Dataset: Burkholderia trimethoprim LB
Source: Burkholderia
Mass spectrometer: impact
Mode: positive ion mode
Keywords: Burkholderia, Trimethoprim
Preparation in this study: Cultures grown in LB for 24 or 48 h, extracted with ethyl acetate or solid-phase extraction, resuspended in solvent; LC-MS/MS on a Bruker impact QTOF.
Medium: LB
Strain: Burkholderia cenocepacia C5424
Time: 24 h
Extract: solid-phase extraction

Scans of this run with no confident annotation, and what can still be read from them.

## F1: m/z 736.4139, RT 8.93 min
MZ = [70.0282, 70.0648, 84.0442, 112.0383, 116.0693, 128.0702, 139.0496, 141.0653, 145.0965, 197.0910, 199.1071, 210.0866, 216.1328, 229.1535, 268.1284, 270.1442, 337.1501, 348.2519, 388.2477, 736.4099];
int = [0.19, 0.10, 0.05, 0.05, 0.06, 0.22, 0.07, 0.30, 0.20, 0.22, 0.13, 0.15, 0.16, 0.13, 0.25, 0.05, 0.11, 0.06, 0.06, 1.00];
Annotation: Small ions: 116.0693 C5H10NO2+, 112.0383 C5H6NO2+, 84.0442 C4H6NO+, 70.0648 C4H8N+, 70.0282 C3H4NO+. Often a marker: 84.0442 (glutamate or glutamine fragment), 70.0648 (proline immonium); isomers are possible.

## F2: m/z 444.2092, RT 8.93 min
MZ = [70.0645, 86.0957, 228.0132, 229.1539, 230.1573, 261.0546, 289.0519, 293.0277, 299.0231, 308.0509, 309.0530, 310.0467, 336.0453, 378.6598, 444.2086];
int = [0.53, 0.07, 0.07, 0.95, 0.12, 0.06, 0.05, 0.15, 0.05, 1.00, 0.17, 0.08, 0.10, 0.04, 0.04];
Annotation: Small ions: 86.0957 C5H12N+, 70.0645 C4H8N+. Often a marker: 70.0645 (proline immonium); isomers are possible.

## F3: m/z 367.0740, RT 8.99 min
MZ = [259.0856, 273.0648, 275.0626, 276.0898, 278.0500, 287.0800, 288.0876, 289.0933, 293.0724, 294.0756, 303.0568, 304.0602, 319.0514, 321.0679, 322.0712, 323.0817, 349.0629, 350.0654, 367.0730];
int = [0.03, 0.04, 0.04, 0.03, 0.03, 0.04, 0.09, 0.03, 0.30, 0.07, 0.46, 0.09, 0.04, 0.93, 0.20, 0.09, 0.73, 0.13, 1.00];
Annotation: Ion C19H15N2O4S+, likely [M+H]+ of C19H14N2O4S; structure open.
Annotated peaks: 273.0648 C17H9N2O2+ | 287.0800 C18H11N2O2+ | 293.0724 C17H13N2OS+ | 303.0568 C18H11N2OS+ | 319.0514 C18H11N2O2S+ | 321.0679 C18H13N2O2S+ | 323.0817 C18H15N2O2S+ | 349.0629 C19H13N2O3S+ | 367.0730 precursor

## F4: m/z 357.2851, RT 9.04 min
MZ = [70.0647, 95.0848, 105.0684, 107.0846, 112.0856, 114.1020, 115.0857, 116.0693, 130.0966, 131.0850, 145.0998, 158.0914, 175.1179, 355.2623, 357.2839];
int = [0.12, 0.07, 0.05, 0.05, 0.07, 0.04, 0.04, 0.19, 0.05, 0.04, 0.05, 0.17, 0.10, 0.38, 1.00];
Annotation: The ion is C18H37N4O3+.
Annotated peaks: 70.0647 C4H8N+ | 95.0848 C7H11+ | 105.0684 C8H9+ | 107.0846 C8H11+ | 112.0856 C5H10N3+ | 114.1020 C5H12N3+ | 115.0857 C5H11N2O+ | 116.0693 C5H10NO2+ | 130.0966 C5H12N3O+ | 131.0850 C10H11+ | 145.0998 C11H13+ | 158.0914 C6H12N3O2+ | 175.1179 C6H15N4O2+ | 357.2839 precursor

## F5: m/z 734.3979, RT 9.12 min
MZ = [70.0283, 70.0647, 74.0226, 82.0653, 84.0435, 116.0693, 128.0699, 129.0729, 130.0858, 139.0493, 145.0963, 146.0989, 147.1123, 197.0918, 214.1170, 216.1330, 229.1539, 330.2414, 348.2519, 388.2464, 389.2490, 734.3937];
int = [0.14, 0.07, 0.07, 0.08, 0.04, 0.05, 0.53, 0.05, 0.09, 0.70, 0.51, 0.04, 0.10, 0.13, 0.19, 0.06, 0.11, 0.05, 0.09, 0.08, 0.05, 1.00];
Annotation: Small ions: 116.0693 C5H10NO2+, 84.0435 C4H6NO+, 82.0653 C5H8N+, 74.0226 C2H4NO2+, 70.0647 C4H8N+, 70.0283 C3H4NO+.

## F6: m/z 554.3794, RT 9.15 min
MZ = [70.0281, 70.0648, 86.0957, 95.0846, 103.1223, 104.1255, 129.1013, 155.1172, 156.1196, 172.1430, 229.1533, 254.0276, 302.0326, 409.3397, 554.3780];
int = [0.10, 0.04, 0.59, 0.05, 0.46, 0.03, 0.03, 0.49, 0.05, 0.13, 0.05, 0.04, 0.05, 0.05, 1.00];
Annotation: Small ions: 103.1223 C5H15N2+, 95.0846 C7H11+, 86.0957 C5H12N+, 70.0648 C4H8N+, 70.0281 C3H4NO+. Often a marker: 86.0957 (leucine or isoleucine immonium); isomers are possible.

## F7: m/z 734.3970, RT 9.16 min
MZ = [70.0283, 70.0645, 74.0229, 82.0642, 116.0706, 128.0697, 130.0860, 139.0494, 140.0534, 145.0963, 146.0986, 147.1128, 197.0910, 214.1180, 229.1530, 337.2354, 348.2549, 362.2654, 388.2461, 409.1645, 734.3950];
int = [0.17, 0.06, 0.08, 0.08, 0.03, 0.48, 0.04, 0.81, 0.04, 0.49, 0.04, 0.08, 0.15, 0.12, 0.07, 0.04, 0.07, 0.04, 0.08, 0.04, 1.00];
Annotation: Small ions: 82.0642 C5H8N+, 74.0229 C2H4NO2+, 70.0645 C4H8N+, 70.0283 C3H4NO+.

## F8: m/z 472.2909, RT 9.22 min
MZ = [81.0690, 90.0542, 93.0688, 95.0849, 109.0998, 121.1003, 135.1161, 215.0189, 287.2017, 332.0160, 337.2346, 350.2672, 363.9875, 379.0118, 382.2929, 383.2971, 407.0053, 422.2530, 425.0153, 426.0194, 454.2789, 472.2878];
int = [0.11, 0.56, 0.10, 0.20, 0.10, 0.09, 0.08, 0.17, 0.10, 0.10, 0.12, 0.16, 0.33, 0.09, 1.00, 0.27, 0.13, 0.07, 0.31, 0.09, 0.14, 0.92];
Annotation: Ion C24H42NO8+, likely [M+H]+ of C24H41NO8; structure open. A better scan would help confirm this.
Annotated peaks: 81.0690 C6H9+ | 90.0542 C3H8NO2+ | 93.0688 C7H9+ | 95.0849 C7H11+ | 109.0998 C8H13+ | 121.1003 C9H13+ | 135.1161 C10H15+ | 215.0189 C8H7O7+ | 337.2346 C20H33O4+ | 350.2672 C21H36NO3+ | 382.2929 C22H40NO4+ | 422.2530 C23H36NO6+ | 454.2789 C24H40NO7+ | 472.2878 precursor

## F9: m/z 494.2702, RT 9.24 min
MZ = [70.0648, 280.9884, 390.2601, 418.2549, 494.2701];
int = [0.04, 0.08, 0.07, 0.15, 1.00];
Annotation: Ion formula probably C24H41NNaO8+. A better scan would help confirm this.
Annotated peaks: 70.0648 C4H8N+ | 494.2701 precursor

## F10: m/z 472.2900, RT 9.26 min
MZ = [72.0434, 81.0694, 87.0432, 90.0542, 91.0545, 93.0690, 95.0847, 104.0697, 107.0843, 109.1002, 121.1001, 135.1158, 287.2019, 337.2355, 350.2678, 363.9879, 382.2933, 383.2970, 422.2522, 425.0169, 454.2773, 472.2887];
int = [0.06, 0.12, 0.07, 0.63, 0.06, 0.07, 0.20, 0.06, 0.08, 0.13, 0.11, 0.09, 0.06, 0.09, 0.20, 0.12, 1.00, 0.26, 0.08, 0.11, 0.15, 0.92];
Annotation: Ion C24H42NO8+, likely [M+H]+ of C24H41NO8; structure open.
Annotated peaks: 72.0434 C3H6NO+ | 81.0694 C6H9+ | 87.0432 C4H7O2+ | 90.0542 C3H8NO2+ | 91.0545 C7H7+ | 93.0690 C7H9+ | 95.0847 C7H11+ | 104.0697 C4H10NO2+ | 107.0843 C8H11+ | 109.1002 C8H13+ | 121.1001 C9H13+ | 135.1158 C10H15+ | 337.2355 C20H33O4+ | 350.2678 C21H36NO3+ | 382.2933 C22H40NO4+ | 422.2522 C23H36NO6+ | 454.2773 C24H40NO7+ | 472.2887 precursor

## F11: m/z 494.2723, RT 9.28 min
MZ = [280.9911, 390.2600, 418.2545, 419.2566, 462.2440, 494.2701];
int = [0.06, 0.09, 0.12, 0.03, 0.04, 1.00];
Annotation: Ion C24H41NNaO8+, likely [M+Na]+ of C24H41NO8; structure open.
Annotated peaks: 462.2440 C23H37NNaO7+ | 494.2701 precursor

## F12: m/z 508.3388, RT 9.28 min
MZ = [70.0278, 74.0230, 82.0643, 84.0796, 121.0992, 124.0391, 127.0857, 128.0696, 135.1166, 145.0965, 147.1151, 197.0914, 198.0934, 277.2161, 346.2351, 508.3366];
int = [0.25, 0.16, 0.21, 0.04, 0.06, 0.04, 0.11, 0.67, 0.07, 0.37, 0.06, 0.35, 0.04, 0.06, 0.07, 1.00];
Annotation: Small ions: 135.1166 C10H15+, 124.0391 C6H6NO2+, 84.0796 C5H10N+, 82.0643 C5H8N+, 74.0230 C2H4NO2+, 70.0278 C3H4NO+.

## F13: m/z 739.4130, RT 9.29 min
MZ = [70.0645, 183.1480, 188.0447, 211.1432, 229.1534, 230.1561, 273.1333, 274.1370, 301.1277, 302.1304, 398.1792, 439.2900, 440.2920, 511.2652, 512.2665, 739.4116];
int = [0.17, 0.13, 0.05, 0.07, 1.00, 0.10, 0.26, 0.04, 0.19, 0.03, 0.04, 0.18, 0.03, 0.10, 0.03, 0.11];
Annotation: Ion C37H55N8O8+, likely [M+H]+ of C37H54N8O8; structure open. Class: Carboxylic acids and derivatives.
Annotated peaks: 70.0645 C4H8N+ | 188.0447 C9H6N3O2+ | 211.1432 C11H19N2O2+ | 739.4116 precursor

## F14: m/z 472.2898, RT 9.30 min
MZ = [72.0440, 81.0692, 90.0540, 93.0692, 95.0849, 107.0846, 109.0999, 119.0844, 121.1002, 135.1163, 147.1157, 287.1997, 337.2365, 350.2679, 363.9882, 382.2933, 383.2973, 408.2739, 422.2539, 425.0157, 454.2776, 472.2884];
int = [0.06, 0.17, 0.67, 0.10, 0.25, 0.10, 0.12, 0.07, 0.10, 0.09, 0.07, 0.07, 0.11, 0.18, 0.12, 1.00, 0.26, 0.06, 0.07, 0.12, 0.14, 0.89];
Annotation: Ion C24H42NO8+, likely [M+H]+ of C24H41NO8; structure open.
Annotated peaks: 72.0440 C3H6NO+ | 81.0692 C6H9+ | 90.0540 C3H8NO2+ | 93.0692 C7H9+ | 95.0849 C7H11+ | 107.0846 C8H11+ | 109.0999 C8H13+ | 119.0844 C9H11+ | 121.1002 C9H13+ | 135.1163 C10H15+ | 147.1157 C11H15+ | 337.2365 C20H33O4+ | 350.2679 C21H36NO3+ | 382.2933 C22H40NO4+ | 408.2739 C23H38NO5+ | 422.2539 C23H36NO6+ | 454.2776 C24H40NO7+ | 472.2884 precursor

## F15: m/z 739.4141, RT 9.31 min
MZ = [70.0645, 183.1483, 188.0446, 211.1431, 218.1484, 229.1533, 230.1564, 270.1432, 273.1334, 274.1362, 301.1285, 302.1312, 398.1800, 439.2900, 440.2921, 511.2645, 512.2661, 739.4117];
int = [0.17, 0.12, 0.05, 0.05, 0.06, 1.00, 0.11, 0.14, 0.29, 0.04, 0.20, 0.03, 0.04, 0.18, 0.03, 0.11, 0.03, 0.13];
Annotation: Ion C37H55N8O8+, likely [M+H]+ of C37H54N8O8; structure open.
Annotated peaks: 70.0645 C4H8N+ | 188.0446 C9H6N3O2+ | 211.1431 C11H19N2O2+ | 218.1484 C9H20N3O3+ | 739.4117 precursor

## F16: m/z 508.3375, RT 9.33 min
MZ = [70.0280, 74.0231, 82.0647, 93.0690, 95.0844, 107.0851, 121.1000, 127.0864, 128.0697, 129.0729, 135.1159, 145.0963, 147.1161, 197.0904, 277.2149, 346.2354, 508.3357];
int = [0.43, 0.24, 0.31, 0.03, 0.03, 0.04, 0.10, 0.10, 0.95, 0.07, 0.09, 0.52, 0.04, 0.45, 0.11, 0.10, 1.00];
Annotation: Small ions: 135.1159 C10H15+, 127.0864 C6H11N2O+, 121.1000 C9H13+, 82.0647 C5H8N+, 74.0231 C2H4NO2+, 70.0280 C3H4NO+. Ranked ion formulas (unconfirmed): C27H46N3O6+ 0.12.

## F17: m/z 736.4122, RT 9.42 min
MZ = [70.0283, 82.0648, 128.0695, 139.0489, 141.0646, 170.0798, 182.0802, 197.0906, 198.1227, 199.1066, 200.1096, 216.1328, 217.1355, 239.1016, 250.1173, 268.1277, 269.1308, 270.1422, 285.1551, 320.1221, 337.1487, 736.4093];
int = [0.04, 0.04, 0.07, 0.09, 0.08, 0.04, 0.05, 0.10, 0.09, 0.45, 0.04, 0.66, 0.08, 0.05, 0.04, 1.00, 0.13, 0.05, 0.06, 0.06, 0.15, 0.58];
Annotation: Small ions: 141.0646 C6H9N2O2+, 139.0489 C6H7N2O2+.

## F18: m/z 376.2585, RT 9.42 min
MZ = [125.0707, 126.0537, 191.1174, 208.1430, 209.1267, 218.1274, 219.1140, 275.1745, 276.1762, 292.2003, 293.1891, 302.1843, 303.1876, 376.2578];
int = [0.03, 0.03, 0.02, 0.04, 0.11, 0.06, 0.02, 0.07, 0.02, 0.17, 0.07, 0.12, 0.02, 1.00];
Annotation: [M+H]+ of C21H33N3O3, probably CC(C)(C)C(=O)Nc1cc(NC(=O)C(C)(C)C)cc(NC(=O)C(C)(C)C)c1. Class: Benzene and substituted derivatives.
Annotated peaks: 125.0707 C6H9N2O+ | 126.0537 C6H8NO2+ | 191.1174 C11H15N2O+ | 208.1430 C11H18N3O+ | 209.1267 C11H17N2O2+ | 218.1274 C12H16N3O+ | 275.1745 C16H23N2O2+ (*c1cc(NC(=O)C(C)(C)C)cc(NC(=O)C(C)(C)C)c1) | 292.2003 C16H26N3O2+ (*Nc1cc(NC(=O)C(C)(C)C)cc(NC(=O)C(C)(C)C)c1) | 302.1843 C17H24N3O2+ | 376.2578 precursor
Candidates for C21H33N3O3 [M+H]+, with the chance of each: CC(C)(C)C(=O)Nc1cc(NC(=O)C(C)(C)C)cc(NC(=O)C(C)(C)C)c1 71% | other 29%

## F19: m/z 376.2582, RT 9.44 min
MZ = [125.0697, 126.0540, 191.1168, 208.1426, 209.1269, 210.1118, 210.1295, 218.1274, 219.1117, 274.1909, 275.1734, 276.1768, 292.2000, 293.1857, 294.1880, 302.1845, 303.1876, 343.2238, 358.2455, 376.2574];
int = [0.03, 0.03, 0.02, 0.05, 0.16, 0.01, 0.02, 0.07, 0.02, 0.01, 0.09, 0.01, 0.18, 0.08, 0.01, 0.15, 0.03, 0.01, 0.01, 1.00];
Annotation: [M+H]+ of C21H33N3O3, probably CC(C)(C)C(=O)Nc1cc(NC(=O)C(C)(C)C)cc(NC(=O)C(C)(C)C)c1. Class: Benzene and substituted derivatives.
Annotated peaks: 125.0697 C6H9N2O+ | 126.0540 C6H8NO2+ | 191.1168 C11H15N2O+ | 208.1426 C11H18N3O+ | 209.1269 C11H17N2O2+ | 210.1118 C11H16NO3+ | 218.1274 C12H16N3O+ | 219.1117 C12H15N2O2+ | 275.1734 C16H23N2O2+ (*c1cc(NC(=O)C(C)(C)C)cc(NC(=O)C(C)(C)C)c1) | 292.2000 C16H26N3O2+ (*Nc1cc(NC(=O)C(C)(C)C)cc(NC(=O)C(C)(C)C)c1) | 293.1857 C16H25N2O3+ | 302.1845 C17H24N3O2+ | 376.2574 precursor
Candidates for C21H33N3O3 [M+H]+, with the chance of each: CC(C)(C)C(=O)Nc1cc(NC(=O)C(C)(C)C)cc(NC(=O)C(C)(C)C)c1 71% | other 29%

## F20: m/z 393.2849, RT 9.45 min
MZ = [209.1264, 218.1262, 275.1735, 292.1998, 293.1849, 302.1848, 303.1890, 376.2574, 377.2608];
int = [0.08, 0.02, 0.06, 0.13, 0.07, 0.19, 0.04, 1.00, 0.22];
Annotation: [M+NH4]+ of C21H33N3O3; a weak lead is CC(C)(C)C(=O)Nc1cc(NC(=O)C(C)(C)C)cc(NC(=O)C(C)(C)C)c1 or something close to it.
Annotated peaks: 209.1264 C11H17N2O2+ | 275.1735 C16H23N2O2+ | 292.1998 C16H26N3O2+ | 293.1849 C16H25N2O3+ | 302.1848 C19H26O3+• | 376.2574 C21H34N3O3+
Candidates for C21H33N3O3 [M+NH4]+, with the chance of each: CC(C)(C)C(=O)Nc1cc(NC(=O)C(C)(C)C)cc(NC(=O)C(C)(C)C)c1 43% | N-[3,5-bis(2-methylbutanoylamino)phenyl]-2-methylbutanamide, CCC(C)C(=O)Nc1cc(NC(=O)C(C)CC)cc(NC(=O)C(C)CC)c1 5% | other 52%

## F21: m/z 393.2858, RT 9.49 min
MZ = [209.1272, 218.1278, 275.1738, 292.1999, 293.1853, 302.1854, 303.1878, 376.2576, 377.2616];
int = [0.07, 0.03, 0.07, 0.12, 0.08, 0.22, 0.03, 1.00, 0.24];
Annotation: [M+NH4]+ of C21H33N3O3; a weak lead is CC(C)(C)C(=O)Nc1cc(NC(=O)C(C)(C)C)cc(NC(=O)C(C)(C)C)c1 or something close to it.
Annotated peaks: 209.1272 C11H17N2O2+ | 275.1738 C16H23N2O2+ | 292.1999 C16H26N3O2+ | 293.1853 C16H25N2O3+ | 302.1854 C19H26O3+• | 376.2576 C21H34N3O3+
Candidates for C21H33N3O3 [M+NH4]+, with the chance of each: CC(C)(C)C(=O)Nc1cc(NC(=O)C(C)(C)C)cc(NC(=O)C(C)(C)C)c1 43% | N-[3,5-bis(2-methylbutanoylamino)phenyl]-2-methylbutanamide, CCC(C)C(=O)Nc1cc(NC(=O)C(C)CC)cc(NC(=O)C(C)CC)c1 5% | other 52%

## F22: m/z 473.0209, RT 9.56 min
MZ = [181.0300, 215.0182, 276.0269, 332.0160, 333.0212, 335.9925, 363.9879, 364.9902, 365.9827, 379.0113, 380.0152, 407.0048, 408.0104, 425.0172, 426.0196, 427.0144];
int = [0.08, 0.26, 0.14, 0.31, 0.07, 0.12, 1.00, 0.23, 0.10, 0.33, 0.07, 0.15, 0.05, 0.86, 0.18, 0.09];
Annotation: Reads as iron adduct ion (FeC14H20NO12Na+).
